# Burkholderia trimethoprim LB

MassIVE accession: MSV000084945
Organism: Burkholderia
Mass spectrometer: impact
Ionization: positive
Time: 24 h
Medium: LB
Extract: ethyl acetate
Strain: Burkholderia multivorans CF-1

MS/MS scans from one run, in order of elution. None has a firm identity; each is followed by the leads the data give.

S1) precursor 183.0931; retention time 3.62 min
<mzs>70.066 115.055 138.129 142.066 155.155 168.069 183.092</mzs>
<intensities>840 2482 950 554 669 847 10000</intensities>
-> Peaks explained: 142.066 C10H8N+, 115.055 C9H7+. Likely Harman, Cc1nccc2c1[nH]c1ccccc12 (C12H10N2, [M+H]+). Likely class: Harmala alkaloids. Confidence 0.86.
Structure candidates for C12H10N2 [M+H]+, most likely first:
Harman, Cc1nccc2c1[nH]c1ccccc12: 0.86
none of these: 0.14

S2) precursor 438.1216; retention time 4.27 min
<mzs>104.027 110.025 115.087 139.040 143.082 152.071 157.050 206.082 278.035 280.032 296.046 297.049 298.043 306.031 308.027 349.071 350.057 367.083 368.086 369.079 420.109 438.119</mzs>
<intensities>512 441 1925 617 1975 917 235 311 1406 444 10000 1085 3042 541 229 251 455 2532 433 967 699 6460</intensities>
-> Fragments: 298.043 C14H14Cl2NO2+, 296.046 C11H16Cl2NO4+. [M+H]+ of C17H25Cl2N3O6; a weak lead is Bactobolin D, CC(N)C(=O)NC(C)C(=O)NC1C2CC(O)CC(O)=C2C(=O)OC1(C)C(Cl)Cl or something close to it. Likely class: Carboxylic acids and derivatives. Confidence 0.63.
Structure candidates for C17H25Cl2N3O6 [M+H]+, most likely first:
Bactobolin D, CC(N)C(=O)NC(C)C(=O)NC1C2CC(O)CC(O)=C2C(=O)OC1(C)C(Cl)Cl: 0.63
none of these: 0.37

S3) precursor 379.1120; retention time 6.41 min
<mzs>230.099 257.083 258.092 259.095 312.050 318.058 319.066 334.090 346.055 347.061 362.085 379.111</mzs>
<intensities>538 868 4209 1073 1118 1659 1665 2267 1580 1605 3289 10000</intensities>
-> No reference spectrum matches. Ranked ion formulas (unconfirmed): C13H23N4O5S2+ (91% of fragment height). Neutral losses: NH3 to 362.085, CH3NO to 334.090.

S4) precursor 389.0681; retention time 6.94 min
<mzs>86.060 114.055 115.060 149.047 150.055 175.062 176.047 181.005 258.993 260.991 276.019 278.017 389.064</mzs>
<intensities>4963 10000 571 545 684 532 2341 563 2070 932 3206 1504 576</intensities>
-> C16H19Cl2N2O5+; most likely C16H18Cl2N2O5 as [M+H]+. No structure assigned. Confidence 0.76.

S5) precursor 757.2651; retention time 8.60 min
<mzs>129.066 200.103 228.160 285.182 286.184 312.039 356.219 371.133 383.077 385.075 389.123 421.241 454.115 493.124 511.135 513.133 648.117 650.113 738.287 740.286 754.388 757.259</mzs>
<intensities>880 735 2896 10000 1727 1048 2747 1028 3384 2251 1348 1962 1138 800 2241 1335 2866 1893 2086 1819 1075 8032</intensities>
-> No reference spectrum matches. Ranked ion formulas (unconfirmed): C28H45N4O20+ (76% of fragment height).

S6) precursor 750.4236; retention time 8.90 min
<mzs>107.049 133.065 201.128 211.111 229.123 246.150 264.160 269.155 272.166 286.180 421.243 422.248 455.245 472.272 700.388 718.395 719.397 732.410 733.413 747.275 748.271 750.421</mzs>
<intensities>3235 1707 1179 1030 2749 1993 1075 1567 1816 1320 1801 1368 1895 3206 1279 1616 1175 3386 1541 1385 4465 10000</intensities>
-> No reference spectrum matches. Formula: undetermined. Neutral losses: H2O to 732.410, CH4O to 718.395.

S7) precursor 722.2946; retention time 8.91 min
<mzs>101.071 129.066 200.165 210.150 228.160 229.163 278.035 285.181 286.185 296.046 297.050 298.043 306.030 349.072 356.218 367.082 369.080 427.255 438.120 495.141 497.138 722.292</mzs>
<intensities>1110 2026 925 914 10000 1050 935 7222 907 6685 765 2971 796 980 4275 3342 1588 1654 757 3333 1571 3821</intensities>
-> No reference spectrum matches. Ranked ion formulas (unconfirmed): C37H44N3O12+ (93% of fragment height); C41H44N3O7S+ (100% of fragment height). Small ions: 101.071 C4H9N2O+.

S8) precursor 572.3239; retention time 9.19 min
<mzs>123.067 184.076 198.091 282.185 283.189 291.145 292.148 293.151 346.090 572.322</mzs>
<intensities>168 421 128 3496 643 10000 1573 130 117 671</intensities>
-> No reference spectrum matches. Ranked ion formulas (unconfirmed): C32H46NO8+ (100% of fragment height).

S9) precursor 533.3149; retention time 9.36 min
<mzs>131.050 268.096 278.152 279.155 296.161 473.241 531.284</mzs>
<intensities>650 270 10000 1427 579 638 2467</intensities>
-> Likely 2-[(E)-hept-2-enyl]-3-methyl-1H-quinolin-4-one, CCCCC=CCc1[nH]c2ccccc2c(=O)c1C (C17H21NO, [2M+Na]+). This ion alone may not settle the call. Confidence 0.73.

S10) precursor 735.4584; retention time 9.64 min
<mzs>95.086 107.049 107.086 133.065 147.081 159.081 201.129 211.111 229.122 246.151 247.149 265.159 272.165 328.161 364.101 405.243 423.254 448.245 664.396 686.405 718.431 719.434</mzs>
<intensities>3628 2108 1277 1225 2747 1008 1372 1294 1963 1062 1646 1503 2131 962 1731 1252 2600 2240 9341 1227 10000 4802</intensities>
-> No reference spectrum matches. Ranked ion formulas (unconfirmed): C38H63N4O10+ (100% of fragment height); C41H64N2NaO8+ (100% of fragment height); C43H63N2O8+ (100% of fragment height). Neutral losses: NH3 to 718.431.

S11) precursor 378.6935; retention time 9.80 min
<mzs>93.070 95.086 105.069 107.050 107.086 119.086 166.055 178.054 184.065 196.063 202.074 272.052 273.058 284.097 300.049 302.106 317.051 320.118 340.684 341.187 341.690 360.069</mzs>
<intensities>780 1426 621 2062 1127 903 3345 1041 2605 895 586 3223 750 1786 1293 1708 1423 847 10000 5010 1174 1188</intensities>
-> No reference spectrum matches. Formula: undetermined. Small ions: 119.086 C9H11+, 95.086 C7H11+.

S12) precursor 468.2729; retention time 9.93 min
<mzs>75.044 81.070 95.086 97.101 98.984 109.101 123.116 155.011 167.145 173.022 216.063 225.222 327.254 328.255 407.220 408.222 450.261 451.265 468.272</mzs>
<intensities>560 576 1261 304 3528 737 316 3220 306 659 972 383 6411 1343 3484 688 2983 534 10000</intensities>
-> Assigned ions: 450.261 C21H41NO7P+, 407.220 C19H36O7P+, 327.254 C19H35O4+, 155.011 C3H8O5P+, 98.984 H4O4P+, 95.086 C7H11+. Likely the lipid PE 16:0 (C21H42NO8P, [M+H]+). Confidence 0.77.

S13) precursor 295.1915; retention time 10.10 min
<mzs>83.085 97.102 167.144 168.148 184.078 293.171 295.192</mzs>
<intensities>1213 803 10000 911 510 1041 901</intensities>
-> Fragment formulas: 167.144 C11H19O+, 97.102 C7H13+, 83.085 C6H11+. Ion formula probably C17H27O4+. Confidence 0.64.

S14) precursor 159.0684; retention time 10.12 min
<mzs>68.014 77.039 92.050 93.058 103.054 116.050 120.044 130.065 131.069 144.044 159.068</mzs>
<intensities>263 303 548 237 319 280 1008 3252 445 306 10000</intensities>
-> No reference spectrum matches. Formula: undetermined. Small ions: 92.050 C6H6N+.

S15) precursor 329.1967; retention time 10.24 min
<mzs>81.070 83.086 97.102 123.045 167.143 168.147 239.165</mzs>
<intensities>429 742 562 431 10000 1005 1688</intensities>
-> Peaks explained: 239.165 C14H23O3+, 167.143 C11H19O+. Ion formula probably C17H29O6+. Confidence 0.64.

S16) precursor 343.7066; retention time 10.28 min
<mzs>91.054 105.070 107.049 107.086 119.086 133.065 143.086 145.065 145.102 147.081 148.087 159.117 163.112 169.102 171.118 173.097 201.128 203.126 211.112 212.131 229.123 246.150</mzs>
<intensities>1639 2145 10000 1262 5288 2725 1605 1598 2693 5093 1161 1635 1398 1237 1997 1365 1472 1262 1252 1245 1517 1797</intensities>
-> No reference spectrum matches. Formula: undetermined. Small ions: 143.086 C11H11+, 105.070 C8H9+.

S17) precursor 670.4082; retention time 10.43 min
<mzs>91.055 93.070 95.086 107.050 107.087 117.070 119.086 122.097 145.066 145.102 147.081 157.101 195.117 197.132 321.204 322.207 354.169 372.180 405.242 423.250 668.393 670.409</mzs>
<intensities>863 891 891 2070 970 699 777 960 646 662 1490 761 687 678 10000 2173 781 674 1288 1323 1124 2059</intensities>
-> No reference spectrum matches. Formula: undetermined. Small ions: 145.102 C11H13+, 122.097 C8H12N+, 107.087 C8H11+, 91.055 C7H7+.

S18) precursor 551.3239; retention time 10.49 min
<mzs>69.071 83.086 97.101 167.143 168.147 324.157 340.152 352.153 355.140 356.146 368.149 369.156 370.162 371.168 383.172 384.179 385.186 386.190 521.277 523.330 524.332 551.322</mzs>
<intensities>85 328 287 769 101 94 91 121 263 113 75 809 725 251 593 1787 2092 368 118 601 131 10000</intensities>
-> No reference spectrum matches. Ranked ion formulas (unconfirmed): C30H47O9+ (90% of fragment height). Neutral losses: CO to 523.330. Small ions: 97.101 C7H13+, 83.086 C6H11+.

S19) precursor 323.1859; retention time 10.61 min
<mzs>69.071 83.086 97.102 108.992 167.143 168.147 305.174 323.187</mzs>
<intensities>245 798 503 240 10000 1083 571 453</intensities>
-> Peaks explained: 167.143 C11H19O+, 83.086 C6H11+. C18H27O5+; most likely C18H26O5 as [M+H]+. No structure assigned. Confidence 0.83.

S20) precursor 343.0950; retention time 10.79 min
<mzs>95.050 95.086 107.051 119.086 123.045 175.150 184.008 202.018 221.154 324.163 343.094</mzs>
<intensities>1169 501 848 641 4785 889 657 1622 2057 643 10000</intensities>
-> C20H16NaO4+; most likely C20H16O4 as [M+Na]+. No structure assigned. This ion alone may not settle the call. Confidence 0.89.

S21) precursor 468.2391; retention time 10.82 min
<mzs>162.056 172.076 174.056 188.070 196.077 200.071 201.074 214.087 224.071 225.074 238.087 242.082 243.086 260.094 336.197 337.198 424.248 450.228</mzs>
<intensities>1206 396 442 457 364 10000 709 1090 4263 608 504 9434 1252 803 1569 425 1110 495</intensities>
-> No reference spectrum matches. Ranked ion formulas (unconfirmed): C27H34NO6+ (96% of fragment height); C19H38N3O8S+ (100% of fragment height); C25H35NNaO6+ (100% of fragment height). If right, neutral C27H33NO6, [M+H]+. If C27H34NO6+: assigned ions: 336.197 C22H26NO2+, 242.082 C14H12NO3+, 224.071 C14H10NO2+, 200.071 C12H10NO2+. Neutral losses: CO2 to 424.248, C5H8O4 to 336.197.

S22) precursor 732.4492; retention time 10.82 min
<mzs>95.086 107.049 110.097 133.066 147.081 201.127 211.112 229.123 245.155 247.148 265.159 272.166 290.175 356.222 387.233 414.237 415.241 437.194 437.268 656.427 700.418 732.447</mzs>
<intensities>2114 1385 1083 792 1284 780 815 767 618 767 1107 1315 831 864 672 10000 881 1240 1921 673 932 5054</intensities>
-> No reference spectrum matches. Ranked ion formulas (unconfirmed): C44H62NO8+ (96% of fragment height). Small ions: 110.097 C7H12N+, 95.086 C7H11+.
